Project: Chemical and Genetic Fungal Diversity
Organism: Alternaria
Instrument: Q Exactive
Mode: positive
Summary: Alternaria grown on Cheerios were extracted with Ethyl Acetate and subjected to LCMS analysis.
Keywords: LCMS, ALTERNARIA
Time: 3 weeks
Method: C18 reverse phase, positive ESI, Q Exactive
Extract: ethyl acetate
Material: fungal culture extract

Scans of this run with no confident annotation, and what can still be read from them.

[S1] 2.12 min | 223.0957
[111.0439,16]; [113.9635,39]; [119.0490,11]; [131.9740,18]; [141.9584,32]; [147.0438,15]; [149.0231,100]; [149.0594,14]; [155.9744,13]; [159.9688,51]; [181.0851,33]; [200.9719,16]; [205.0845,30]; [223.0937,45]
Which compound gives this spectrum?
Likely formula C12H14O4 ([M+H]+, ion C12H15O4+).

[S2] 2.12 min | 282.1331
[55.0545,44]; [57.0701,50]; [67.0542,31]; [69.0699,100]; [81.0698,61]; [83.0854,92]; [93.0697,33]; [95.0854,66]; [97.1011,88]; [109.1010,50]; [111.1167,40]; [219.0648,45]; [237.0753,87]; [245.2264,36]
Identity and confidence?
Likely formula C14H16O5 ([M+NH4]+, ion C14H20NO5+).
Annotated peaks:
  55.0545: C4H7+
  57.0701: C4H9+
  67.0542: C5H7+
  69.0699: C5H9+
  81.0698: C6H9+
  83.0854: C6H11+
  93.0697: C7H9+
  95.0854: C7H11+
  97.1011: C7H13+
  109.1010: C8H13+
  111.1167: C8H15+
  219.0648: C12H11O4+ (C2H9NO lost)
  237.0753: C12H13O5+ (C2H7N lost)
Ranked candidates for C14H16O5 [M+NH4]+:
  ethyl 4,6-dimethoxy-3-methyl-1-benzofuran-2-carboxylate, CCOC(=O)c1oc2cc(OC)cc(OC)c2c1C, p=12%
  CCOC(=O)c1c(C)oc2cc(OCC)c(O)cc12, p=8%
  ethyl 5,6-dimethoxy-2-methyl-1-benzofuran-3-carboxylate, CCOC(=O)c1c(C)oc2cc(OC)c(OC)cc12, p=8%
  not listed, p=72%

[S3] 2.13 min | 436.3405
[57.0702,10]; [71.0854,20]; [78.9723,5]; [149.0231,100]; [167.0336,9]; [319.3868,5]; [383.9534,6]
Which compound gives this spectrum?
Likely formula C26H42O4 ([M+NH4]+, ion C26H46NO4+). Likely class: Benzene and substituted derivatives.
Annotated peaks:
  57.0702: C4H9+
  71.0854: C5H11+
  149.0231: C8H5O3+
  167.0336: C8H7O4+
Ranked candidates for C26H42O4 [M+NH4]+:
  Dinonyl phthalate, CCCCCCCCCOC(=O)c1ccccc1C(=O)OCCCCCCCCC, p=11%
  Octyl decyl phthalate, CCCCCCCCCCOC(=O)c1ccccc1C(=O)OCCCCCCCC, p=5%
  1-O-heptyl 2-O-undecyl benzene-1,2-dicarboxylate, CCCCCCCCCCCOC(=O)c1ccccc1C(=O)OCCCCCCC, p=4%
  bis(2-ethylheptyl) benzene-1,2-dicarboxylate, CCCCCC(CC)COC(=O)c1ccccc1C(=O)OCC(CC)CCCCC, p=3%
  not listed, p=77%

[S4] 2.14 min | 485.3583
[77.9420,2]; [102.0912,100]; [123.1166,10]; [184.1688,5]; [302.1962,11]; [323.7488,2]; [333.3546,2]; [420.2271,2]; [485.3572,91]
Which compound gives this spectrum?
[M+H]+ of C26H48N2O6, probably CC1(C)CC(OC(=O)CCC(=O)OC2CC(C)(C)N(CCO)C(C)(C)C2)CC(C)(C)N1CCO. Likely class: Piperidines.
Annotated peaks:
  102.0912: C5H12NO+
  123.1166: C9H15+
  184.1688: C11H22NO+ (piece *C1CC(C)(C)N(CCO)C(C)(C)C1)
  302.1962: C15H28NO5+ (piece *OC(=O)CCC(=O)OC1CC(C)(C)N(CCO)C(C)(C)C1)
  485.3572: precursor
Ranked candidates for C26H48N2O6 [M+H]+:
  CC1(C)CC(OC(=O)CCC(=O)OC2CC(C)(C)N(CCO)C(C)(C)C2)CC(C)(C)N1CCO, p=71%
  CCON1C(C)(C)CC(OC(=O)CCC(=O)OC2CC(C)(C)N(OCC)C(C)(C)C2)CC1(C)C, p=4%
  not listed, p=25%

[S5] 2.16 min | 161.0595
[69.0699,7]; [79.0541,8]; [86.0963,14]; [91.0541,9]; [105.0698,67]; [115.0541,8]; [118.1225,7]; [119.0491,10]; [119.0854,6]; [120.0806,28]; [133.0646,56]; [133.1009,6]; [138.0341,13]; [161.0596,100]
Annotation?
Neutral losses: CO to 133.0646, C2H2O to 119.0491, CH2O2 to 115.0541. Low-mass fragments fit 115.0541 C9H7+, 105.0698 C8H9+, 91.0541 C7H7+, 86.0963 C5H12N+, 79.0541 C6H7+. Formula: undetermined. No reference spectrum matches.

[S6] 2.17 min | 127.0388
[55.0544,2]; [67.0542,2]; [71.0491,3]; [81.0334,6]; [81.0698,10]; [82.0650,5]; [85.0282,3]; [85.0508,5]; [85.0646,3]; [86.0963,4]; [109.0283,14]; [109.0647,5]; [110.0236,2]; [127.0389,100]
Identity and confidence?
Neutral losses: H2O to 109.0283, C2H2O to 85.0282, CH2O2 to 81.0334. Low-mass fragments fit 109.0283 C6H5O2+, 85.0282 C4H5O2+, 81.0334 C5H5O+, 71.0491 C4H7O+, 67.0542 C5H7+, 55.0544 C4H7+. Formula: undetermined. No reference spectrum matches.

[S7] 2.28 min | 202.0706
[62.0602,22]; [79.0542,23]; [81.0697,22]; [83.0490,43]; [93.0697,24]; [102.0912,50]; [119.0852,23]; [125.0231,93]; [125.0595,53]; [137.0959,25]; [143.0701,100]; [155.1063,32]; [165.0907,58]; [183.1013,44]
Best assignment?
Ion formula probably C8H12NO5+.
Annotated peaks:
  79.0542: C6H7+
  81.0697: C6H9+
  83.0490: C5H7O+
  93.0697: C7H9+
  125.0231: C6H5O3+ (C2H7NO2 lost)
  125.0595: C7H9O2+ (CH3NO3 lost)
  143.0701: C7H11O3+ (CHNO2 lost)

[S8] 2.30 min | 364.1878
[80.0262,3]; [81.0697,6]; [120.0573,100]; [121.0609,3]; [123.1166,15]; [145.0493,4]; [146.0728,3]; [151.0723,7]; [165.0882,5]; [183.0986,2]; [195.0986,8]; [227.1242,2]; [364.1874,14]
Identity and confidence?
Likely formula C17H30ClNO5 ([M+H]+, ion C17H31ClNO5+).
Annotated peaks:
  81.0697: C6H9+
  120.0573: C5H11ClN+
  123.1166: C9H15+
  364.1874: precursor
Ranked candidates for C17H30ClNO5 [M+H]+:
  CC1(C)CC(OC(=O)CCC(=O)OCCO)CC(C)(C)N1CCCl (in silico), p=18%
  not listed, p=82%

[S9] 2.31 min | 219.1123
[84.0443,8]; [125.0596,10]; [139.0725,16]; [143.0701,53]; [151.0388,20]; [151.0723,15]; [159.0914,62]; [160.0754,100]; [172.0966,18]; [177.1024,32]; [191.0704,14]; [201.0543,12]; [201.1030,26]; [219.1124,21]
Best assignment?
Likely formula C12H14N2O2 ([M+H]+, ion C12H15N2O2+).
Annotated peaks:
  84.0443: C4H6NO+
  125.0596: C7H9O2+ (C5H6N2 lost)
  159.0914: C10H11N2+ (C2H4O2 lost)
  160.0754: C10H10NO+ (C2H5NO lost)
  177.1024: C10H13N2O+ (C2H2O lost)
  219.1124: precursor
Ranked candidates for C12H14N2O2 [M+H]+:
  N-Acetylserotonin, CC(=O)NCCc1c[nH]c2ccc(O)cc12, p=8%
  N-[2-(2-oxo-1,3-dihydroindol-3-yl)ethyl]acetamide, CC(=O)NCCC1C(=O)Nc2ccccc21, p=8%
  1-acetyl-1,2,3,3a,8,8ahexahydropyrrolo[2,3-b]indol-3a-ol, CC(=O)N1CCC2(O)c3ccccc3NC12, p=4%
  not listed, p=80%

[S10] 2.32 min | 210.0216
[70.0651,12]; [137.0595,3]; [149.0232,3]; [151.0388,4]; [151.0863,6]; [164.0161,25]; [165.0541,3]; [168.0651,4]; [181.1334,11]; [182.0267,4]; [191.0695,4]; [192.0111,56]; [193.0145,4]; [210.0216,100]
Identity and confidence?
Likely formula C9H7NO3S ([M+H]+, ion C9H8NO3S+).
Annotated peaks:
  149.0232: C8H5O3+ (CH3NS lost)
  151.0388: C8H7O3+ (CHNS lost)
  164.0161: C8H6NOS+ (CH2O2 lost)
  182.0267: C8H8NO2S+ (CO lost)
  192.0111: C9H6NO2S+ (H2O lost)
  210.0216: precursor

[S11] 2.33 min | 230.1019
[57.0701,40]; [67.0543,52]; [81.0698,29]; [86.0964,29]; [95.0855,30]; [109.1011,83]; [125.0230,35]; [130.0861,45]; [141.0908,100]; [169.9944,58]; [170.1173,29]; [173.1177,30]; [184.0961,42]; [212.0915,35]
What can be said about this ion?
Ion formula probably C10H16NO5+.
Annotated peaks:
  57.0701: C4H9+
  67.0543: C5H7+
  81.0698: C6H9+
  86.0964: C5H12N+
  95.0855: C7H11+
  109.1011: C8H13+
  125.0230: C6H5O3+
  130.0861: C6H12NO2+
  141.0908: C8H13O2+ (C2H3NO3 lost)
  184.0961: C9H14NO3+ (CH2O2 lost)
  212.0915: C10H14NO4+ (H2O lost)

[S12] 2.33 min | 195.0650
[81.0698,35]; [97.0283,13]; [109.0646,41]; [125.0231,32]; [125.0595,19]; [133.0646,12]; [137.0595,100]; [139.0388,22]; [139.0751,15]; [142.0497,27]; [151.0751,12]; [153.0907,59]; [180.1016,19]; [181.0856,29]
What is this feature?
Likely formula C10H10O4 ([M+H]+, ion C10H11O4+).
Annotated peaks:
  81.0698: C6H9+
  97.0283: C5H5O2+ (C5H6O2 lost)
  109.0646: C7H9O+ (C3H2O3 lost)
  125.0231: C6H5O3+ (C4H6O lost)
  125.0595: C7H9O2+ (C3H2O2 lost)
  133.0646: C9H9O+ (CH2O3 lost)
  137.0595: C8H9O2+ (C2H2O2 lost)
  139.0388: C7H7O3+ (C3H4O lost)
  139.0751: C8H11O2+ (C2O2 lost)
  151.0751: C9H11O2+ (CO2 lost)

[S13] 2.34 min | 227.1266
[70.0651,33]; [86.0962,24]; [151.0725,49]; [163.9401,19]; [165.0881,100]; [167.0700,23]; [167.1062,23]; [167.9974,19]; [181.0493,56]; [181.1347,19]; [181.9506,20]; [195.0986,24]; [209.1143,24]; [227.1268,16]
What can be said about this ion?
Neutral losses: C2H4O2 to 167.1062. Low-mass fragments fit 167.0700 C9H11O3+, 86.0962 C5H12N+, 70.0651 C4H8N+. Formula: undetermined. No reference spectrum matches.

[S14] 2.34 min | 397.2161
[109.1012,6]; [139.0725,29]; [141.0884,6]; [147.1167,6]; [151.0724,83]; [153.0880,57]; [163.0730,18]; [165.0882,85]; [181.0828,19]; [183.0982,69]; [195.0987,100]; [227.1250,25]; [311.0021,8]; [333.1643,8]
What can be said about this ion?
Low-mass fragments fit 147.1167 C11H15+, 109.1012 C8H13+. Formula: undetermined. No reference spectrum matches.

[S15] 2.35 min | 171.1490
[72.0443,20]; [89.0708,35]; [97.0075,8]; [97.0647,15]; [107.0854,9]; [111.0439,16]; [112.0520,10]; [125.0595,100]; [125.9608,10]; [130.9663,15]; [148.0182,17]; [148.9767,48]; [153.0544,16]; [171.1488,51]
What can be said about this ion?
Ion formula C9H19N2O+; adduct and structure open. A better scan would help confirm this. Some main peaks are unassigned, so the spectrum may be mixed.

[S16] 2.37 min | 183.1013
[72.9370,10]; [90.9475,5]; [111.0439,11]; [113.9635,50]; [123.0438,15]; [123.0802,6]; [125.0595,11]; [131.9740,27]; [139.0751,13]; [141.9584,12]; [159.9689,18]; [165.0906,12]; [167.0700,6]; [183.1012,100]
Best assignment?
Likely formula C10H14O3 ([M+H]+, ion C10H15O3+).

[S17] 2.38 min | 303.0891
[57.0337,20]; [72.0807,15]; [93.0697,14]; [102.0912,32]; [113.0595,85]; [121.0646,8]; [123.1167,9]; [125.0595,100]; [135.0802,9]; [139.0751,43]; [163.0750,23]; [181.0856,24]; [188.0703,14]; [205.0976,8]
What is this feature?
Low-mass fragments fit 139.0751 C8H11O2+, 135.0802 C9H11O+, 125.0595 C7H9O2+, 123.1167 C9H15+, 121.0646 C8H9O+, 113.0595 C6H9O2+, 102.0912 C5H12NO+, 93.0697 C7H9+, 72.0807 C4H10N+, 57.0337 C3H5O+. Tentative formulas, best first: C16H16ClN2O2+, score 0.35. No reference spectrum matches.

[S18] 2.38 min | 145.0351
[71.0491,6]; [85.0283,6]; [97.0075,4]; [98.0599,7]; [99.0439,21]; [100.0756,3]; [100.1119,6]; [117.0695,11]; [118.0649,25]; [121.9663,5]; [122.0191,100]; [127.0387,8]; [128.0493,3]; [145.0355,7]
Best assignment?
Low-mass fragments fit 99.0439 C5H7O2+, 85.0283 C4H5O2+, 71.0491 C4H7O+. Formula: undetermined. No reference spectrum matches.

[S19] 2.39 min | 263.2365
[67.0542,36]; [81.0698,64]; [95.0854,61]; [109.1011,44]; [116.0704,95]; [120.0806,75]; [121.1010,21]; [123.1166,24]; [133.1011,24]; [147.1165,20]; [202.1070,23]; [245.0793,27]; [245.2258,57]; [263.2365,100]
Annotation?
Neutral losses: H2O to 245.2258. Low-mass fragments fit 147.1165 C11H15+, 133.1011 C10H13+, 123.1166 C9H15+, 121.1010 C9H13+, 109.1011 C8H13+, 95.0854 C7H11+, 81.0698 C6H9+, 67.0542 C5H7+. Formula: undetermined. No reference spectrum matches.

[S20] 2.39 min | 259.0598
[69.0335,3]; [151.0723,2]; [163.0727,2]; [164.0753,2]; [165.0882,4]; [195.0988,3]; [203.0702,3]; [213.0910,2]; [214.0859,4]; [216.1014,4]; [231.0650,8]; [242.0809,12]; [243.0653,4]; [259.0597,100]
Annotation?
Ion formula C14H11O5+; adduct and structure open. A better scan would help confirm this.

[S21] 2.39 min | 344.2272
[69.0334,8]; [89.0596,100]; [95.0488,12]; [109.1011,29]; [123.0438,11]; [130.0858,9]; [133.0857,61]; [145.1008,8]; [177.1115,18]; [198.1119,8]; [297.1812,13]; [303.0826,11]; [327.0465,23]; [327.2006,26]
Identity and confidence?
[M+NH4]+ of C14H30O8; best candidate, uncertain: heptaethylene glycol, OCCOCCOCCOCCOCCOCCOCCO.
Annotated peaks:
  69.0334: C4H5O+
  89.0596: C4H9O2+
  95.0488: C6H7O+
  109.1011: C8H13+
  123.0438: C7H7O2+
  133.0857: C6H13O3+
  145.1008: C11H13+
  177.1115: C8H17O4+
  327.2006: C14H31O8+ (NH3 lost)
Ranked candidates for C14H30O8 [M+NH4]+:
  heptaethylene glycol, OCCOCCOCCOCCOCCOCCOCCO, p=63%
  not listed, p=37%

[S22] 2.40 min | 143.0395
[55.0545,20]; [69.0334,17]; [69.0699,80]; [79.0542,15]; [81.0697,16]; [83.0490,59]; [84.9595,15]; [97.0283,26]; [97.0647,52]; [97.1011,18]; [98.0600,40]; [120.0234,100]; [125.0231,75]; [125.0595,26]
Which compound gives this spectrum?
Low-mass fragments fit 98.0600 C5H8NO+, 97.0647 C6H9O+, 83.0490 C5H7O+, 81.0697 C6H9+, 79.0542 C6H7+, 69.0699 C5H9+, 69.0334 C4H5O+. Formula: undetermined. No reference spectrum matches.

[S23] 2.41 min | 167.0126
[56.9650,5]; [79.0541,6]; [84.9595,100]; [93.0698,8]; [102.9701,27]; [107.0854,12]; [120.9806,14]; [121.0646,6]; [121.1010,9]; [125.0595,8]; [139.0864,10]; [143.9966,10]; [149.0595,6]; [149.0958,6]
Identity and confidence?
Probably not a sample metabolite as such: calcium adduct ion, CaC5H7N2O2+. A better scan would help confirm this.

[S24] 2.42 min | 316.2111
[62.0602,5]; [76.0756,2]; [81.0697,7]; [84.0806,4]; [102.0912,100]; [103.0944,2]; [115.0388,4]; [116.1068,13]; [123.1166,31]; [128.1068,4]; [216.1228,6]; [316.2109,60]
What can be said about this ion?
Tentatively COC(=O)CCC(=O)OCCN1C(C)(C)CC(O)CC1(C)C or a related isomer (C16H29NO5, [M+H]+). Likely class: Fatty Acyls.
Annotated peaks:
  62.0602: C2H8NO+
  81.0697: C6H9+
  102.0912: C5H12NO+
  115.0388: C5H7O3+
  116.1068: C6H14NO+
  123.1166: C9H15+
  216.1228: C10H18NO4+
  316.2109: precursor
Ranked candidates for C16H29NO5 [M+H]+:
  COC(=O)CCC(=O)OCCN1C(C)(C)CC(O)CC1(C)C, p=21%
  C=C(CC(=O)OC)OOCCN1C(C)(C)CC(O)CC1(C)C, p=6%
  COC(=O)CCC(=O)OCCN1C(C)(C)CCC(O)C1(C)C, p=5%
  COC(=O)CCC(=O)OC1CC(C)(C)N(CCO)C(C)(C)C1 (in silico), p=3%
  not listed, p=65%

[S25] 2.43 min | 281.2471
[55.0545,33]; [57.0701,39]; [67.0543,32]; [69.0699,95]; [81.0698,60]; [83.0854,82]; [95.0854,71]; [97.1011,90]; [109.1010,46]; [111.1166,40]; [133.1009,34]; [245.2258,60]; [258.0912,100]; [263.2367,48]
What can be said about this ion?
Ion formula C18H33O2+; adduct and structure open. Likely class: Fatty Acyls.
Annotated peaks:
  55.0545: C4H7+
  57.0701: C4H9+
  67.0543: C5H7+
  69.0699: C5H9+
  81.0698: C6H9+
  83.0854: C6H11+
  95.0854: C7H11+
  97.1011: C7H13+
  109.1010: C8H13+
  111.1166: C8H15+
  133.1009: C10H13+
  245.2258: C18H29+ (2 H2O lost)
  263.2367: C18H31O+ (H2O lost)

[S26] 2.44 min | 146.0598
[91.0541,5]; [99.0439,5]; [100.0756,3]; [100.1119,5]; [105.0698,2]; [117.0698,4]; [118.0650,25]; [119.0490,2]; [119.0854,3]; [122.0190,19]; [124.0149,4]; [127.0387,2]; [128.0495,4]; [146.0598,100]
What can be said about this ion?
Ion formula probably C9H8NO+.

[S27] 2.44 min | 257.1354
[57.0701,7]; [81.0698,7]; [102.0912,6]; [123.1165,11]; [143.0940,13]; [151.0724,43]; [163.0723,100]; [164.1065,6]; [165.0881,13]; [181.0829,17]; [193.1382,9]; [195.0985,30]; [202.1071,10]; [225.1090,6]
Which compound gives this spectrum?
Low-mass fragments fit 164.1065 C10H14NO+, 102.0912 C5H12NO+, 81.0698 C6H9+, 57.0701 C4H9+. Tentative formulas, best first: C11H22NaO5+, score 0.08. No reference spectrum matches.

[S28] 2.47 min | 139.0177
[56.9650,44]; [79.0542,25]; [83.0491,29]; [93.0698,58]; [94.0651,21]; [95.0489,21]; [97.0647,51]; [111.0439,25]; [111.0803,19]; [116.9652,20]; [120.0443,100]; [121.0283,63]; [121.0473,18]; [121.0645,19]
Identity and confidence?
Formula: undetermined. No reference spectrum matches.

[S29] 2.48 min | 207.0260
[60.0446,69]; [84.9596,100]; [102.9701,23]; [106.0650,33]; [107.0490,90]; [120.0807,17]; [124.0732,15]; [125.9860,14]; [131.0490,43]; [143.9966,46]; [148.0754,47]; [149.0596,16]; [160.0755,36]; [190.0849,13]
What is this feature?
Low-mass fragments fit 107.0490 C7H7O+, 60.0446 C2H6NO+. Formula: undetermined. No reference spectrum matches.
